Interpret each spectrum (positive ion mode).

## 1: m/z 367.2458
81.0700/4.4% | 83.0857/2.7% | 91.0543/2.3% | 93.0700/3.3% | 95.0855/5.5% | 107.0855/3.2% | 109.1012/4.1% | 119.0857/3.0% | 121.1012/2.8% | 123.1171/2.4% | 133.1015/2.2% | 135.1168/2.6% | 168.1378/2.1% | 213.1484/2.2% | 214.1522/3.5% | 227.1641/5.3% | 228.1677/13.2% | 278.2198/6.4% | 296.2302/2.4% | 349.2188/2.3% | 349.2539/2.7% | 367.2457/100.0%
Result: Best ion formula, uncertain: C19H36NaO5+. (p = 0.75). tR 10.2 min.
Assigned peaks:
- 81.0700: C6H9+
- 83.0857: C6H11+
- 91.0543: C7H7+
- 93.0700: C7H9+
- 95.0855: C7H11+
- 107.0855: C8H11+
- 109.1012: C8H13+
- 119.0857: C9H11+
- 121.1012: C9H13+
- 123.1171: C9H15+
- 133.1015: C10H13+
- 135.1168: C10H15+
- 213.1484: C12H21O3+ loss of C7H15NaO2
- 227.1641: C13H23O3+ loss of C6H13NaO2
- 367.2457: precursor

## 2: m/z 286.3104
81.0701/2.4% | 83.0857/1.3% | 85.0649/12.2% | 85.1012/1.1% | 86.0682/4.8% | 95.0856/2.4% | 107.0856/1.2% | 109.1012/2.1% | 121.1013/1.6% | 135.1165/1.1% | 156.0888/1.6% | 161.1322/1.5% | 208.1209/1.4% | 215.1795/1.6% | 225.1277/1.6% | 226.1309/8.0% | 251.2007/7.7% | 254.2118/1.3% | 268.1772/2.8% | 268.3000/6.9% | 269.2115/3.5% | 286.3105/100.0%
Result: Best ion formula, uncertain: C18H40NO+. tR 10.1 min.

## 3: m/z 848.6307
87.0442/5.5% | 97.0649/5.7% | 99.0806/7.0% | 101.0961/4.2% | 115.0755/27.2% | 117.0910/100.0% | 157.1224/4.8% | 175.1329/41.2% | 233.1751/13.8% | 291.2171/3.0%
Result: [M+NH4]+ of C42H86O15, probably CC(O)COC(C)COC(C)COC(C)COC(C)COC(C)COC(C)COC(C)COC(C)COC(C)COC(C)COC(C)COC(C)COC(C)CO. Class: Organooxygen compounds. (p = 0.78). tR 10.4 min.
Assigned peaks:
- 87.0442: C4H7O2+
- 97.0649: C6H9O+
- 99.0806: C6H11O+
- 101.0961: C6H13O+
- 115.0755: C6H11O2+
- 117.0910: C6H13O2+
- 157.1224: C9H17O2+
- 175.1329: C9H19O3+
- 233.1751: C12H25O4+
Possible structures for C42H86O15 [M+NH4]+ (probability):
- CC(O)COC(C)COC(C)COC(C)COC(C)COC(C)COC(C)COC(C)COC(C)COC(C)COC(C)COC(C)COC(C)COC(C)CO 0.78
- none of these 0.22

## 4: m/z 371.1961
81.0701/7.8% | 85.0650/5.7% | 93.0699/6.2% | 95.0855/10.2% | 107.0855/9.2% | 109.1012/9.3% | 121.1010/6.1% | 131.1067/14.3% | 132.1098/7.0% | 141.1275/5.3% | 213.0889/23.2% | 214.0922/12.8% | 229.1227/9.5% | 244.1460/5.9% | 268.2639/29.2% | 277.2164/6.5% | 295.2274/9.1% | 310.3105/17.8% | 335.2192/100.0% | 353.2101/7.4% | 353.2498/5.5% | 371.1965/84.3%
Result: Ion C18H33ClNaO4+, likely [M+Na]+ of C18H33ClO4; structure open. (p = 0.88). tR 10.2 min.
Assigned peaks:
- 81.0701: C6H9+
- 85.0650: C5H9O+
- 93.0699: C7H9+
- 95.0855: C7H11+
- 107.0855: C8H11+
- 109.1012: C8H13+
- 121.1010: C9H13+
- 131.1067: C7H15O2+
- 141.1275: C9H17O+
- 213.0889: C8H18ClO4+ loss of C10H15Na
- 277.2164: C18H29O2+ loss of H4ClNaO2
- 295.2274: C18H31O3+ loss of H2ClNaO
- 335.2192: C18H32NaO4+ loss of HCl
- 371.1965: precursor

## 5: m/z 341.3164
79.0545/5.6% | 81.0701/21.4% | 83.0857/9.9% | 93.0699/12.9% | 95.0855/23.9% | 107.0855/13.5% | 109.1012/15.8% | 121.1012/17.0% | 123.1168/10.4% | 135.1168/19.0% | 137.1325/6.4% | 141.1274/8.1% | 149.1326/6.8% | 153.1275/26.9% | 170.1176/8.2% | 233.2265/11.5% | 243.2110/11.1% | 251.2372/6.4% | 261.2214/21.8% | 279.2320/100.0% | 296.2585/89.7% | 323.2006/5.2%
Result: Best ion formula, uncertain: C20H41N2O2+. Another ion of the same compound would help confirm this. (p = 0.55). tR 10.4 min.
Assigned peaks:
- 79.0545: C6H7+
- 81.0701: C6H9+
- 83.0857: C6H11+
- 93.0699: C7H9+
- 95.0855: C7H11+
- 107.0855: C8H11+
- 109.1012: C8H13+
- 121.1012: C9H13+
- 123.1168: C9H15+
- 135.1168: C10H15+
- 137.1325: C10H17+
- 141.1274: C9H17O+
- 149.1326: C11H17+ loss of C9H24N2O2
- 153.1275: C10H17O+ loss of C10H24N2O
- 170.1176: C9H16NO2+ loss of C11H25N
- 233.2265: C17H29+ loss of C3H12N2O2
- 251.2372: C17H31O+ loss of C3H10N2O
- 296.2585: C18H34NO2+ loss of C2H7N

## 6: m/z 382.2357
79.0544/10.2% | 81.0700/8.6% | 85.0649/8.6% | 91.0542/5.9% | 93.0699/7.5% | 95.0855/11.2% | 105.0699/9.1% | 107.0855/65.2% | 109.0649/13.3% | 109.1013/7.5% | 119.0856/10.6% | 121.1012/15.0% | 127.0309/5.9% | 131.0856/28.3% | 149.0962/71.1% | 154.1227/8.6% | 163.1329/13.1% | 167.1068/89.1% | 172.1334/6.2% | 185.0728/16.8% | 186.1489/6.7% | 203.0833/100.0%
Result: By mass alone: 172.1334 C9H18NO2+, 167.1068 C10H15O2+, 163.1329 C8H19O3+, 154.1227 C9H16NO+, 149.0962 C10H13O+, 131.0856 C10H11+, 121.1012 C9H13+, 119.0856 C9H11+, 109.1013 C8H13+, 109.0649 C7H9O+, 107.0855 C8H11+, 105.0699 C8H9+, 95.0855 C7H11+, 93.0699 C7H9+, 91.0542 C7H7+, 85.0649 C5H9O+, 81.0700 C6H9+, 79.0544 C6H7+. Formula: undetermined. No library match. tR 10.3 min.

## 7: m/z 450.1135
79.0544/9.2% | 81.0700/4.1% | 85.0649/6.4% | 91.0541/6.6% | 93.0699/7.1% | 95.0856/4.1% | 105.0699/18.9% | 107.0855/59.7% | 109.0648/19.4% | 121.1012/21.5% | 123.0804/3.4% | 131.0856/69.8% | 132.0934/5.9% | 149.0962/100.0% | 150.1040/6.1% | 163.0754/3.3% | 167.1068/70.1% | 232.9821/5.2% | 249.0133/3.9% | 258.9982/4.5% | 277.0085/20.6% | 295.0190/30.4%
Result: By mass alone: 167.1068 C10H15O2+, 149.0962 C10H13O+, 131.0856 C10H11+, 121.1012 C9H13+, 109.0648 C7H9O+, 107.0855 C8H11+, 105.0699 C8H9+, 93.0699 C7H9+, 91.0541 C7H7+, 85.0649 C5H9O+, 79.0544 C6H7+. Formula candidates: C15H26NNaO11P+, score 0.17. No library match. tR 10.3 min.

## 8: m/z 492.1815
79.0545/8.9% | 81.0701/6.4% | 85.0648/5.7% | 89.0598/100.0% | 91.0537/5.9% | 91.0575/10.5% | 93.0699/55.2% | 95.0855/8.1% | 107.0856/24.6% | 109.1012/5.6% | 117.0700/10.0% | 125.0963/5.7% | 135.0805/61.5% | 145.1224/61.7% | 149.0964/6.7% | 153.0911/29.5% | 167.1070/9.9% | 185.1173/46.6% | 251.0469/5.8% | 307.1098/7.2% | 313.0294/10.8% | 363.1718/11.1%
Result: By mass alone: 167.1070 C10H15O2+, 153.0911 C9H13O2+, 149.0964 C10H13O+, 145.1224 C8H17O2+, 135.0805 C9H11O+, 125.0963 C8H13O+, 117.0700 C9H9+, 109.1012 C8H13+, 107.0856 C8H11+, 95.0855 C7H11+, 93.0699 C7H9+, 89.0598 C4H9O2+, 85.0648 C5H9O+, 81.0701 C6H9+, 79.0545 C6H7+. Possible markers: 89.0598 (polyethylene glycol unit). Formula candidates: C21H35NO8PS+, score 0.08. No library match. tR 10.2 min.

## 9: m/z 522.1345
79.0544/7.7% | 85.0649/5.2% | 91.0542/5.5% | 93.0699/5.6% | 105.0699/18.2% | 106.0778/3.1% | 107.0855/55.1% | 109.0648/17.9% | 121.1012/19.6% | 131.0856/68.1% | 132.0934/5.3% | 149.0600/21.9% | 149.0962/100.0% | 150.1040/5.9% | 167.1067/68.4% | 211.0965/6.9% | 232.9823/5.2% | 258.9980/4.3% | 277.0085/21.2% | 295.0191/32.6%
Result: By mass alone: 167.1067 C10H15O2+, 149.0962 C10H13O+, 131.0856 C10H11+, 121.1012 C9H13+, 109.0648 C7H9O+, 107.0855 C8H11+, 105.0699 C8H9+, 93.0699 C7H9+, 91.0542 C7H7+, 85.0649 C5H9O+, 79.0544 C6H7+. Formula candidates: C18H30NNaO13P+, score 0.19. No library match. tR 10.2 min.

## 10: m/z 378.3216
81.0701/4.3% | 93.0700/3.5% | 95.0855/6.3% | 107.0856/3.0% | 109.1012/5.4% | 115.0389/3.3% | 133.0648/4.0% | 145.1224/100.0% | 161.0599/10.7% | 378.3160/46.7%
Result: Ion C20H44NO5+, likely [M+NH4]+ of C20H40O5; structure open. This scan alone may not settle the call. (p = 0.83). tR 10.4 min.
Assigned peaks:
- 81.0701: C6H9+
- 95.0855: C7H11+
- 109.1012: C8H13+
- 145.1224: C8H17O2+
Possible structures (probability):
- 1,6,11,16,21-pentaoxacyclopentacosane, C1CCOCCCCOCCCCOCCCCOCCCCOC1 as [M+NH4]+ 0.48
- 4-[4-[4-[4-(4-aminobutoxy)butoxy]butoxy]butoxy]butan-1-ol, NCCCCOCCCCOCCCCOCCCCOCCCCO as [M+H]+ 0.04
- none of these 0.48

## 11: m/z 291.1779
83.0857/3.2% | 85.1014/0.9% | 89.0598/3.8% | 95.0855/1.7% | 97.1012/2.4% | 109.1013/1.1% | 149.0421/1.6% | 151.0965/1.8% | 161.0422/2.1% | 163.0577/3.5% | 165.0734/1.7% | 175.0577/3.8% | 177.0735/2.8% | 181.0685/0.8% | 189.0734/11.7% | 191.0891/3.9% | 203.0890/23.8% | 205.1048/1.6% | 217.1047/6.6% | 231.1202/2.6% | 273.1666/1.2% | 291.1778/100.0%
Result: Best ion formula, uncertain: C18H27OS+. (p = 0.90). tR 10.4 min.
Assigned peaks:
- 83.0857: C6H11+
- 95.0855: C7H11+ loss of C11H16OS
- 97.1012: C7H13+ loss of C11H14OS
- 109.1013: C8H13+ loss of C10H14OS
- 149.0421: C9H9S+ loss of C9H18O
- 161.0422: C10H9S+ loss of C8H18O
- 163.0577: C10H11S+ loss of C8H16O
- 165.0734: C10H13S+ loss of C8H14O
- 175.0577: C11H11S+ loss of C7H16O
- 177.0735: C11H13S+ loss of C7H14O
- 189.0734: C12H13S+ loss of C6H14O
- 191.0891: C12H15S+ loss of C6H12O
- 203.0890: C13H15S+ loss of C5H12O
- 205.1048: C13H17S+ loss of C5H10O
- 217.1047: C14H17S+ loss of C4H10O
- 231.1202: C15H19S+ loss of C3H8O
- 273.1666: C18H25S+ loss of H2O
- 291.1778: precursor

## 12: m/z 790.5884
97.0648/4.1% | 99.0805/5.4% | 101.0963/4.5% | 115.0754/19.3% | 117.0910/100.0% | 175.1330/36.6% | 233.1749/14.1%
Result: [M+NH4]+ of C39H80O14, probably CC(O)COC(C)COC(C)COC(C)COC(C)COC(C)COC(C)COC(C)COC(C)COC(C)COC(C)COC(C)COC(C)CO. Class: Organooxygen compounds. (p = 0.76). tR 10.2 min.
Assigned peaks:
- 97.0648: C6H9O+
- 99.0805: C6H11O+
- 101.0963: C6H13O+
- 115.0754: C6H11O2+
- 117.0910: C6H13O2+
- 175.1330: C9H19O3+
- 233.1749: C12H25O4+
Possible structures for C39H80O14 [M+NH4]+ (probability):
- CC(O)COC(C)COC(C)COC(C)COC(C)COC(C)COC(C)COC(C)COC(C)COC(C)COC(C)COC(C)COC(C)CO 0.76
- none of these 0.24

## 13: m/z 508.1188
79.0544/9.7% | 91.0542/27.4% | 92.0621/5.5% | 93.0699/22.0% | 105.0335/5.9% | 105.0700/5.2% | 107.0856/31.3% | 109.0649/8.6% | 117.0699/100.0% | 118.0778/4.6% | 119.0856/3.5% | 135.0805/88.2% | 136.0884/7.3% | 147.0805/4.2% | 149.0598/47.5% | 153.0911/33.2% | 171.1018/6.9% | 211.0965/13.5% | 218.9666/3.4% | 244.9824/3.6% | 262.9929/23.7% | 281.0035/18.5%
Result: By mass alone: 171.1018 C9H15O3+, 153.0911 C9H13O2+, 135.0805 C9H11O+, 117.0699 C9H9+, 109.0649 C7H9O+, 107.0856 C8H11+, 105.0700 C8H9+, 93.0699 C7H9+, 91.0542 C7H7+, 79.0544 C6H7+. Possible markers: 91.0542 (benzyl or tropylium). Formula candidates: C17H28NNaO13P+, score 0.15. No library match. tR 10.4 min.

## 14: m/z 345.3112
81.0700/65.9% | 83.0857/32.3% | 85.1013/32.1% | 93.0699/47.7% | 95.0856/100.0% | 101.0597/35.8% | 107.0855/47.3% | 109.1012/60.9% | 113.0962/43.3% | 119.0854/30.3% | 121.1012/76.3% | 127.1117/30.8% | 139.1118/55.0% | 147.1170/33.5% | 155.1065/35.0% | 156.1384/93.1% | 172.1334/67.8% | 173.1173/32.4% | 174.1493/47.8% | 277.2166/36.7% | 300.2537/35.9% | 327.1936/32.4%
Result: Best ion formula, uncertain: C19H41N2O3+. Another ion of the same compound would help confirm this. (p = 0.71). tR 10.1 min.
Assigned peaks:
- 81.0700: C6H9+
- 83.0857: C6H11+
- 85.1013: C6H13+
- 93.0699: C7H9+
- 95.0856: C7H11+
- 101.0597: C5H9O2+
- 107.0855: C8H11+
- 109.1012: C8H13+
- 113.0962: C7H13O+
- 119.0854: C9H11+
- 121.1012: C9H13+
- 127.1117: C8H15O+
- 139.1118: C9H15O+
- 147.1170: C11H15+ loss of C8H26N2O3
- 155.1065: C9H15O2+ loss of C10H26N2O
- 156.1384: C9H18NO+ loss of C10H23NO2
- 172.1334: C9H18NO2+ loss of C10H23NO
- 173.1173: C9H17O3+ loss of C10H24N2
- 174.1493: C9H20NO2+ loss of C10H21NO
- 300.2537: C17H34NO3+ loss of C2H7N

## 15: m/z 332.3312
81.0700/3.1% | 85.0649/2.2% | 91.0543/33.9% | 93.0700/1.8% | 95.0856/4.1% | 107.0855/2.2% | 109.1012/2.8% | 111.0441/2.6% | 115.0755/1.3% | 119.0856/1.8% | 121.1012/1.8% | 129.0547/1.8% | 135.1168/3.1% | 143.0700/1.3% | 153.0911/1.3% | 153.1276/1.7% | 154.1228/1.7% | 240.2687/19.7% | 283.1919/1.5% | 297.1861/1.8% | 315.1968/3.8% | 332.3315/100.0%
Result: Composition C23H42N+; not identified further. This scan alone may not settle the call. (p = 0.97). tR 10.2 min.
Assigned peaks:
- 81.0700: C6H9+
- 91.0543: C7H7+
- 93.0700: C7H9+
- 95.0856: C7H11+
- 107.0855: C8H11+
- 109.1012: C8H13+
- 119.0856: C9H11+
- 121.1012: C9H13+
- 135.1168: C10H15+ loss of C13H27N
- 240.2687: C16H34N+ loss of C7H8
- 332.3315: precursor

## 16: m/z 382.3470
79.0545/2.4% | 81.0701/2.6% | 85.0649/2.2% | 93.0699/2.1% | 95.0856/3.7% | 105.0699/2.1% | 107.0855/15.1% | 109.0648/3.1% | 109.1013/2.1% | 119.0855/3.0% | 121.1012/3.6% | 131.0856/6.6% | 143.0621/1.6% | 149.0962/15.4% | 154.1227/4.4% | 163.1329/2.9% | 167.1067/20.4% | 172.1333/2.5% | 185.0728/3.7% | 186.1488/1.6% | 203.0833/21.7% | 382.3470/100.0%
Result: By mass alone: 172.1333 C9H18NO2+, 167.1067 C10H15O2+, 163.1329 C8H19O3+, 154.1227 C9H16NO+, 149.0962 C10H13O+, 131.0856 C10H11+, 121.1012 C9H13+, 119.0855 C9H11+, 109.1013 C8H13+, 109.0648 C7H9O+, 107.0855 C8H11+, 105.0699 C8H9+, 95.0856 C7H11+, 93.0699 C7H9+, 85.0649 C5H9O+, 81.0701 C6H9+, 79.0545 C6H7+. Formula: undetermined. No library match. tR 10.3 min.

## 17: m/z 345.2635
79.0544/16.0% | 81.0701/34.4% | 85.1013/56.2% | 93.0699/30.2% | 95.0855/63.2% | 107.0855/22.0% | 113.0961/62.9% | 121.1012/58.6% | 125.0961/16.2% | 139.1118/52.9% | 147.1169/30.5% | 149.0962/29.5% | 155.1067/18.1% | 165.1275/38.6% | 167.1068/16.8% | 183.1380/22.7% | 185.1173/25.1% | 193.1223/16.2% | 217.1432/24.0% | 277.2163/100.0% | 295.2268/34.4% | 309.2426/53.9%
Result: A weak lead: FA 18:1;O3 methyl ester, C19H36O5, [M+H]+. (p = 0.54). tR 10.2 min.
Assigned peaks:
- 79.0544: C6H7+
- 81.0701: C6H9+
- 85.1013: C6H13+
- 93.0699: C7H9+
- 95.0855: C7H11+
- 107.0855: C8H11+
- 113.0961: C7H13O+
- 121.1012: C9H13+
- 125.0961: C8H13O+
- 139.1118: C9H15O+
- 147.1169: C11H15+ loss of C8H22O5
- 149.0962: C10H13O+ loss of C9H24O4
- 155.1067: C9H15O2+ loss of C10H22O3
- 165.1275: C11H17O+ loss of C8H20O4
- 167.1068: C10H15O2+ loss of C9H22O3
- 183.1380: C11H19O2+ loss of C8H18O3
- 185.1173: C10H17O3+ loss of C9H20O2
- 217.1432: C11H21O4+ loss of C8H16O
- 277.2163: C18H29O2+ loss of CH8O3
- 295.2268: C18H31O3+ loss of CH6O2
- 309.2426: C19H33O3+ loss of 2 H2O

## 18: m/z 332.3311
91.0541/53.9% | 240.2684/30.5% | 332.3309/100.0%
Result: Benzyl-dimethyl-tetradecylammonium, CCCCCCCCCCCCCC[N+](C)(C)Cc1ccccc1 or a close isomer (C23H42N, [M]+). Class: Benzene and substituted derivatives. (p = 0.97). tR 10.1 min.
Assigned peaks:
- 91.0541: C7H7+
- 240.2684: C16H34N+ loss of C7H8
- 332.3309: precursor
Possible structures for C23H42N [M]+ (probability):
- Benzyl-dimethyl-tetradecylammonium, CCCCCCCCCCCCCC[N+](C)(C)Cc1ccccc1 0.97
- none of these 0.03

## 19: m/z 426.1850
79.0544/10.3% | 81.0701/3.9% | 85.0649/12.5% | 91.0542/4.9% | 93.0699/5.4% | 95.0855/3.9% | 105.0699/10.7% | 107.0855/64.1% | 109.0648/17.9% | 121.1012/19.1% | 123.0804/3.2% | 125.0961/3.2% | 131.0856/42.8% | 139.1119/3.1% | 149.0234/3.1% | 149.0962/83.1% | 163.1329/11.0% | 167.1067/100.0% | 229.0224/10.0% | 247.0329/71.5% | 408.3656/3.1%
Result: Ion C18H37BrNO5+, likely [M+NH4]+ of C18H33BrO5; structure open. (p = 0.76). tR 10.4 min.
Assigned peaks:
- 79.0544: C6H7+
- 85.0649: C5H9O+
- 91.0542: C7H7+
- 93.0699: C7H9+
- 105.0699: C8H9+
- 107.0855: C8H11+
- 109.0648: C7H9O+
- 121.1012: C9H13+
- 131.0856: C10H11+
- 149.0962: C10H13O+
- 163.1329: C8H19O3+
- 167.1067: C10H15O2+
- 229.0224: C10H14BrO+ loss of C8H23NO4

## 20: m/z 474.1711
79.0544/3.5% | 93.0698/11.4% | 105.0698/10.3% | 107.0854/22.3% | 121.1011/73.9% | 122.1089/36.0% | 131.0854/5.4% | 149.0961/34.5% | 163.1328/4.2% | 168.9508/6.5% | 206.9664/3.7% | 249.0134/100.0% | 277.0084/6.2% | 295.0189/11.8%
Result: By mass alone: 149.0961 C10H13O+, 131.0854 C10H11+, 121.1011 C9H13+, 107.0854 C8H11+, 105.0698 C8H9+, 93.0698 C7H9+. Formula: undetermined. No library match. tR 10.1 min.

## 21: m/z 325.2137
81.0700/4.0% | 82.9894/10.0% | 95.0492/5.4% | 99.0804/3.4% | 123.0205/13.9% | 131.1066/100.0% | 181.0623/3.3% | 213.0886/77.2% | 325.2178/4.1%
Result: Best ion formula, uncertain: C15H34O5P+. (p = 0.78). tR 10.1 min.
Assigned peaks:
- 82.9894: H4O3P+
- 95.0492: C6H7O+
- 123.0205: C3H8O3P+
- 131.1066: C7H15O2+ loss of C8H19O3P
- 213.0886: C7H18O5P+ loss of C8H16
- 325.2178: precursor

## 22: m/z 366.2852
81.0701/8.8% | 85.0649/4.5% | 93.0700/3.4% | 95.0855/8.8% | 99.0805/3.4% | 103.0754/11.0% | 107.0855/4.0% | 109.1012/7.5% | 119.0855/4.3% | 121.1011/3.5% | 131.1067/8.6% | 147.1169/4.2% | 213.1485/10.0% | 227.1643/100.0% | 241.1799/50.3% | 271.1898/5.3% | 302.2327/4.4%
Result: Best ion formula, uncertain: C18H40NO6+. This scan alone may not settle the call. Some main peaks are unassigned, so the spectrum may be mixed. tR 10.2 min.

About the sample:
Source given for the study: environmental samples
Instrument: Q Exactive
Study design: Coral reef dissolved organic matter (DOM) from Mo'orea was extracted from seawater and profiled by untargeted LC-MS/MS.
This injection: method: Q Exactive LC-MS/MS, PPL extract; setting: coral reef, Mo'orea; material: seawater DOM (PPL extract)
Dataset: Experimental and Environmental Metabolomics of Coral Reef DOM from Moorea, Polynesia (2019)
